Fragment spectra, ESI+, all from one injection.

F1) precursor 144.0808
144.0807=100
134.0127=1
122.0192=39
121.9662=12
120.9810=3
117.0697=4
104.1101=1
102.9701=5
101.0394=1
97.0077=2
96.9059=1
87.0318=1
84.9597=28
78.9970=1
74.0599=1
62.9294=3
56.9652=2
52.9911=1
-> The ion is C10H10N+. This ion alone may not settle the call. tR 199 s.

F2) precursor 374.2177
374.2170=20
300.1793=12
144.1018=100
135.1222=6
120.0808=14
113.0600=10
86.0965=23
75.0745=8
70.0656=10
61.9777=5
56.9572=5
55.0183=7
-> Formula candidates: C18H32NO7+ 0.64. If C18H32NO7+: peaks explained: 113.0600 C6H9O2+, 55.0183 C3H3O+. tR 199 s.

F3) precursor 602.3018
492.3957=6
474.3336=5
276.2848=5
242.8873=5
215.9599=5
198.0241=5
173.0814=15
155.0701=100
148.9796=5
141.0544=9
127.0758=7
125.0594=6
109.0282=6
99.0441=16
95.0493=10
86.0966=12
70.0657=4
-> Likely formula C25H44O15 ([M+NH4]+, ion C25H48NO15+). tR 200 s.
Annotated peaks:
- 198.0241: C4H8NO8+
- 173.0814: C8H13O4+
- 155.0701: C8H11O3+
- 141.0544: C7H9O3+
- 127.0758: C7H11O2+
- 125.0594: C7H9O2+
- 109.0282: C6H5O2+
- 99.0441: C5H7O2+
- 95.0493: C6H7O+

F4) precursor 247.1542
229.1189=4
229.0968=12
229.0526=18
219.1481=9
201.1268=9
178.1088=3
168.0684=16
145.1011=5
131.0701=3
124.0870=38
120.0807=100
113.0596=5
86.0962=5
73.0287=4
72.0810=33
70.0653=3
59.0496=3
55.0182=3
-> By mass alone: 124.0870 C6H10N3+, 120.0807 C8H10N+, 86.0962 C5H12N+, 72.0810 C4H10N+. tR 204 s.

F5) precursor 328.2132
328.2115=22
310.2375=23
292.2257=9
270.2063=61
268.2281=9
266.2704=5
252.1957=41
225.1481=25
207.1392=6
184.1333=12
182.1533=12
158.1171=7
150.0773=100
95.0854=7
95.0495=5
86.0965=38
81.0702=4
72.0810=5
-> By mass alone: 158.1171 C8H16NO2+, 150.0773 C6H8N5+, 95.0854 C7H11+, 86.0965 C5H12N+. tR 207 s.

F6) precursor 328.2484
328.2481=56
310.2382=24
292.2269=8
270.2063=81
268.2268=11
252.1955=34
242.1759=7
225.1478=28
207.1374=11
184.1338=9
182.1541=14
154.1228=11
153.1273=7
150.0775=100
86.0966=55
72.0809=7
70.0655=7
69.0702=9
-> The ion is C18H34NO4+. A better scan would help confirm this. tR 207 s.
Annotated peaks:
- 328.2481: C18H34NO4+ precursor
- 310.2382: C18H32NO3+ loss of H2O
- 292.2269: C18H30NO2+ loss of 2 H2O
- 270.2063: C15H28NO3+ loss of C3H6O
- 268.2268: C16H30NO2+ loss of C2H4O2
- 252.1955: C15H26NO2+ loss of C3H8O2
- 242.1759: C13H24NO3+ loss of C5H10O
- 225.1478: C13H21O3+
- 184.1338: C10H18NO2+
- 182.1541: C11H20NO+
- 154.1228: C9H16NO+
- 153.1273: C10H17O+
- 86.0966: C5H12N+
- 72.0809: C4H10N+
- 70.0655: C4H8N+
- 69.0702: C5H9+

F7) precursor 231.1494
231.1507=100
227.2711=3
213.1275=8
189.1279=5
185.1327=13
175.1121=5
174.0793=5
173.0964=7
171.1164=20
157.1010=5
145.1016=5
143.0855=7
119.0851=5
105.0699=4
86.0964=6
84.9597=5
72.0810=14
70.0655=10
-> Formula candidates: C14H19N2O+ 0.86. The first would be C14H18N2O as [M+H]+. If C14H19N2O+: fragments: 189.1279 C13H17O+, 175.1121 C12H15O+, 173.0964 C12H13O+, 171.1164 C13H15+, 157.1010 C12H13+, 145.1016 C11H13+, 143.0855 C11H11+, 119.0851 C9H11+, 105.0699 C8H9+, 86.0964 C5H12N+, 72.0810 C4H10N+, 70.0655 C4H8N+. tR 209 s.

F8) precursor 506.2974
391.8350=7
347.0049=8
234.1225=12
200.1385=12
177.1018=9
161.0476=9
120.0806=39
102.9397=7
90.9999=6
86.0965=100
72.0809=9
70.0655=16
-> By mass alone: 120.0806 C8H10N+, 86.0965 C5H12N+, 72.0809 C4H10N+, 70.0655 C4H8N+. tR 211 s.

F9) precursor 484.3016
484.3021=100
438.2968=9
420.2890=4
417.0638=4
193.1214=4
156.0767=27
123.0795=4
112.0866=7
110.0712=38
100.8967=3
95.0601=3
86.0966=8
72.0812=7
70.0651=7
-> Likely formula C24H41N3O7 ([M+H]+, ion C24H42N3O7+). Likely class: Carboxylic acids and derivatives. A better scan would help confirm this. tR 211 s.
Annotated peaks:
- 484.3021: C24H42N3O7+ precursor
- 438.2968: C23H40N3O5+ loss of CH2O2
- 193.1214: C12H17O2+
- 156.0767: C6H10N3O2+
- 123.0795: C8H11O+
- 112.0866: C5H10N3+
- 110.0712: C5H8N3+
- 95.0601: C5H7N2+
- 86.0966: C5H12N+
- 72.0812: C4H10N+
- 70.0651: C4H8N+

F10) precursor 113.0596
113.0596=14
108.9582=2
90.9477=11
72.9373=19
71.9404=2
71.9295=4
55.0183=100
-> The ion is C6H9O2+. A better scan would help confirm this. tR 215 s.
Ranked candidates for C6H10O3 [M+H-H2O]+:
- 8% 2-hydroxypropyl prop-2-enoate, C=CC(=O)OCC(C)O
- 3% 3-hydroxypropyl prop-2-enoate, C=CC(=O)OCCCO
- 89% other
Annotated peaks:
- 113.0596: C6H9O2+ precursor
- 55.0183: C3H3O+ loss of C3H6O

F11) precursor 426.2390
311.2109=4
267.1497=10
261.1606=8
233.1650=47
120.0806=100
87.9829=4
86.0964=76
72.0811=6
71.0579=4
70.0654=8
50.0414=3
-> [M+H]+ of C24H31N3O4; a weak lead is Leu-Phe-Phe, CC(C)CC(N)C(=O)NC(Cc1ccccc1)C(=O)NC(Cc1ccccc1)C(=O)O or something close to it. Likely class: Polypeptides. tR 217 s.
Ranked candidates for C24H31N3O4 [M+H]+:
- 25% Phe-Leu-Phe, CC(C)CC(NC(=O)C(N)Cc1ccccc1)C(=O)NC(Cc1ccccc1)C(=O)O
- 14% Leu-Phe-Phe, CC(C)CC(N)C(=O)NC(Cc1ccccc1)C(=O)NC(Cc1ccccc1)C(=O)O
- 4% Phe-Phe-Leu, CC(C)CC(NC(=O)C(Cc1ccccc1)NC(=O)C(N)Cc1ccccc1)C(=O)O
- 3% Phe-Ile-Phe, CCC(C)C(NC(=O)C(N)Cc1ccccc1)C(=O)NC(Cc1ccccc1)C(=O)O
- 54% other
Annotated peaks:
- 311.2109: C20H27N2O+
- 267.1497: C17H19N2O+
- 261.1606: C15H21N2O2+
- 233.1650: C14H21N2O+
- 120.0806: C8H10N+
- 86.0964: C5H12N+
- 72.0811: C4H10N+
- 70.0654: C4H8N+

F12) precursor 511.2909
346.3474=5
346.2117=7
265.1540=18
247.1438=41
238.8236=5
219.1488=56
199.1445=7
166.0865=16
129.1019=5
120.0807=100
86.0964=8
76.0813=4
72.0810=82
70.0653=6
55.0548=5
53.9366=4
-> [M+H]+ of C28H38N4O5; a weak lead is Bilaid A, CC(C)C(NC(=O)C(N)Cc1ccccc1)C(=O)NC(C(=O)NC(Cc1ccccc1)C(=O)O)C(C)C or something close to it. tR 219 s.
Ranked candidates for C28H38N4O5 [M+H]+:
- 42% Bilaid A, CC(C)C(NC(=O)C(N)Cc1ccccc1)C(=O)NC(C(=O)NC(Cc1ccccc1)C(=O)O)C(C)C
- 58% other
Annotated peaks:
- 346.2117: C19H28N3O3+
- 265.1540: C14H21N2O3+
- 247.1438: C14H19N2O2+
- 219.1488: C13H19N2O+
- 199.1445: C10H19N2O2+
- 166.0865: C9H12NO2+
- 129.1019: C6H13N2O+
- 120.0807: C8H10N+
- 86.0964: C5H12N+
- 72.0810: C4H10N+
- 70.0653: C4H8N+
- 55.0548: C4H7+

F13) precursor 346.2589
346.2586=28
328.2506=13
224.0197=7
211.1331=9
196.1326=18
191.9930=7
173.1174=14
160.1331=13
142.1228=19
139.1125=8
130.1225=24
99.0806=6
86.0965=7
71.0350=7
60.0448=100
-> Likely formula C18H35NO5 ([M+H]+, ion C18H36NO5+). A better scan would help confirm this. tR 220 s.
Annotated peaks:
- 346.2586: C18H36NO5+ precursor
- 173.1174: C9H17O3+
- 160.1331: C8H18NO2+
- 142.1228: C8H16NO+
- 139.1125: C9H15O+
- 130.1225: C7H16NO+
- 99.0806: C6H11O+
- 86.0965: C5H12N+
- 60.0448: C2H6NO+

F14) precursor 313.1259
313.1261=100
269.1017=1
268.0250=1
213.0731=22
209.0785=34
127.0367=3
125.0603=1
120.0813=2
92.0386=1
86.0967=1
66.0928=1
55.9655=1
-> Tentatively COC(=O)CC(C)OC(=O)CC(C)OC(=O)CC(C)O (C13H22O7, [M+Na]+). tR 224 s.
Ranked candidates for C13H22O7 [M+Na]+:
- 60% COC(=O)CC(C)OC(=O)CC(C)OC(=O)CC(C)O
- 40% other
Annotated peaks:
- 313.1261: C13H22NaO7+ precursor
- 213.0731: C8H14NaO5+
- 209.0785: C9H14NaO4+
- 127.0367: C4H8NaO3+

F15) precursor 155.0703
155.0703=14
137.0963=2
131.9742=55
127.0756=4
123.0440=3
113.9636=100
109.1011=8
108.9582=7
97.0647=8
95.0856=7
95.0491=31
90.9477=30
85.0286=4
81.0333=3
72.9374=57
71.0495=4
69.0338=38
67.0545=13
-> The ion is C8H11O3+. A better scan would help confirm this. Much of the strong signal is not assigned to this ion. tR 225 s.

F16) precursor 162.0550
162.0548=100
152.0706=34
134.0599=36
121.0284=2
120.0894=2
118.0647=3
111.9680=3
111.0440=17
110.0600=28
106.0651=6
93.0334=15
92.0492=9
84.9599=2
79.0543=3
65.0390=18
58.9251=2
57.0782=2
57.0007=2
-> Tentatively 3-acetamidobenzoic acid, CC(=O)Nc1cccc(C(=O)O)c1 (C9H9NO3, [M+H-H2O]+). tR 230 s.
Ranked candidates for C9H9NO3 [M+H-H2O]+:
- 68% 3-acetamidobenzoic acid, CC(=O)Nc1cccc(C(=O)O)c1
- 32% other
Annotated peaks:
- 162.0548: C9H8NO2+ precursor
- 134.0599: C8H8NO+ loss of CO
- 121.0284: C7H5O2+ loss of C2H3N
- 118.0647: C8H8N+ loss of CO2
- 106.0651: C7H8N+ loss of C2O2
- 93.0334: C6H5O+ loss of C3H3NO
- 92.0492: C6H6N+ loss of C3H2O2
- 79.0543: C6H7+ loss of C3HNO2
- 65.0390: C5H5+ loss of C4H3NO2

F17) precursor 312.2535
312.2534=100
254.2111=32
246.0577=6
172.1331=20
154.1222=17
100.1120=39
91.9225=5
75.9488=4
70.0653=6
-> The ion is C18H34NO3+. A better scan would help confirm this. tR 231 s.
Annotated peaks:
- 312.2534: C18H34NO3+ precursor
- 254.2111: C15H28NO2+ loss of C3H6O
- 172.1331: C9H18NO2+
- 154.1222: C9H16NO+
- 100.1120: C6H14N+
- 70.0653: C4H8N+

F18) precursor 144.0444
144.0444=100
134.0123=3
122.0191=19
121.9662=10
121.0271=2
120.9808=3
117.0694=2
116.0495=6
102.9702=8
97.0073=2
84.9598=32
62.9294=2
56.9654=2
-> The ion is C9H6NO+. This ion alone may not settle the call. tR 231 s.

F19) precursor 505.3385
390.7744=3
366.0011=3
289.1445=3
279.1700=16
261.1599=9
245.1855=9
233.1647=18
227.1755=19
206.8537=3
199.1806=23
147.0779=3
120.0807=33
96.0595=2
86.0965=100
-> [M+H]+ of C27H44N4O5; a weak lead is CC(C)CC(N)C(=O)NC(CC(C)C)C(=O)NC(CC(C)C)C(=O)NC(Cc1ccccc1)C(=O)O or something close to it. Likely class: Polypeptides. tR 232 s.
Ranked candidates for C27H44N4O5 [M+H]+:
- 16% CC(C)CC(N)C(=O)NC(CC(C)C)C(=O)NC(CC(C)C)C(=O)NC(Cc1ccccc1)C(=O)O
- 6% CCC(C)C(N)C(=O)NC(C(=O)NC(C(=O)NC(Cc1ccccc1)C(=O)O)C(C)CC)C(C)CC
- 78% other
Annotated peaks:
- 279.1700: C15H23N2O3+
- 261.1599: C15H21N2O2+
- 245.1855: C12H25N2O3+
- 233.1647: C14H21N2O+
- 227.1755: C12H23N2O2+
- 199.1806: C11H23N2O+
- 120.0807: C8H10N+
- 86.0965: C5H12N+

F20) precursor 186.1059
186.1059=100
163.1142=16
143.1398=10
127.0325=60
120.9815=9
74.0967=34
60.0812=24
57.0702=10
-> Likely formula C8H15N3S ([M+H]+, ion C8H16N3S+). tR 234 s.
Annotated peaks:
- 186.1059: C8H16N3S+ precursor
- 127.0325: C5H7N2S+ loss of C3H9N
- 74.0967: C4H12N+
- 60.0812: C3H10N+
- 57.0702: C4H9+

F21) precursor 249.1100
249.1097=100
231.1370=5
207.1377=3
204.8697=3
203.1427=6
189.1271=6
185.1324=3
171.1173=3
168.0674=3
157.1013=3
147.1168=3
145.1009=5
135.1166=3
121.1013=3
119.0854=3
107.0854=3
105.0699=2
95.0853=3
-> The ion is C12H18NaO4+. A better scan would help confirm this. tR 235 s.

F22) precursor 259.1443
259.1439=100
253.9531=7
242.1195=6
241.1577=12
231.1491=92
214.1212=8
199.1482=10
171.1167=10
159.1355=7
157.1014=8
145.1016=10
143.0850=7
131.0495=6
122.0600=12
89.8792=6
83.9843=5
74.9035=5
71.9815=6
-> Ion formula probably C15H19N2O2+. tR 235 s.
Annotated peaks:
- 259.1439: C15H19N2O2+ precursor
- 231.1491: C14H19N2O+ loss of CO
- 171.1167: C13H15+ loss of C2H4N2O2
- 157.1014: C12H13+
- 145.1016: C11H13+
- 143.0850: C11H11+
- 131.0495: C9H7O+
- 122.0600: C7H8NO+

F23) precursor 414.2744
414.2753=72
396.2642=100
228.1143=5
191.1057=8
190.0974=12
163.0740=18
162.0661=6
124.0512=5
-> Likely formula C24H35N3O3 ([M+H]+, ion C24H36N3O3+). tR 240 s.
Ranked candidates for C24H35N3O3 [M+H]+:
- 39% CC12CCC(C(=O)N(CC(O)CN3CCN(Cc4ccccc4)CC3)C1=O)C2(C)C
- 61% other
Annotated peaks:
- 414.2753: C24H36N3O3+ precursor
- 396.2642: C24H34N3O2+ loss of H2O
- 191.1057: C12H15O2+
- 190.0974: C10H12N3O+
- 163.0740: C8H9N3O+•
- 162.0661: C8H8N3O+
- 124.0512: C5H6N3O+

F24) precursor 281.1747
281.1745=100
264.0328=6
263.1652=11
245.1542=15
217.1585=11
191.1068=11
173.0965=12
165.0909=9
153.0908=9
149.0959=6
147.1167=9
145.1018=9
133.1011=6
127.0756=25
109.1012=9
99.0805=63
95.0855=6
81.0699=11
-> Likely formula C16H24O4 ([M+H]+, ion C16H25O4+). tR 242 s.
Ranked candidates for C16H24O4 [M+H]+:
- 8% Pestalotheol C, CC(C)=CC=C1CC2OC(C(C)(C)O)CC23OC3C1O
- 3% CC1CCC2C(C)(C)C(=O)OC3OC4(C)CCC1C32O4
- 89% other
Annotated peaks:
- 281.1745: C16H25O4+ precursor
- 245.1542: C16H21O2+ loss of 2 H2O
- 217.1585: C15H21O+ loss of CH2O2 + H2O
- 191.1068: C12H15O2+ loss of C4H10O2
- 165.0909: C10H13O2+
- 153.0908: C9H13O2+
- 149.0959: C10H13O+
- 147.1167: C11H15+
- 145.1018: C11H13+
- 133.1011: C10H13+
- 127.0756: C7H11O2+
- 109.1012: C8H13+
- 99.0805: C6H11O+
- 95.0855: C7H11+
- 81.0699: C6H9+

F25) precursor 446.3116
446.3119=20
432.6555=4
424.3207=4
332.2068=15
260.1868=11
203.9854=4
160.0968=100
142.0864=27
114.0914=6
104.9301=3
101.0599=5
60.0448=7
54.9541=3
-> Ion formula probably C23H44NO7+. tR 243 s.
Ranked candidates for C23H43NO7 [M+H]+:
- 19% CCC1CCC(C)C(OC2C(C)CC(C)C(OC3OCC(C)(O)C(NC)C3O)C2O)O1
- 81% other
Annotated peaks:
- 446.3119: C23H44NO7+ precursor
- 332.2068: C16H30NO6+
- 160.0968: C7H14NO3+
- 142.0864: C7H12NO2+
- 114.0914: C6H12NO+
- 101.0599: C5H9O2+
- 60.0448: C2H6NO+

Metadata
Source given for the study: environmental samples
Mass spectrometer: Q Exactive
This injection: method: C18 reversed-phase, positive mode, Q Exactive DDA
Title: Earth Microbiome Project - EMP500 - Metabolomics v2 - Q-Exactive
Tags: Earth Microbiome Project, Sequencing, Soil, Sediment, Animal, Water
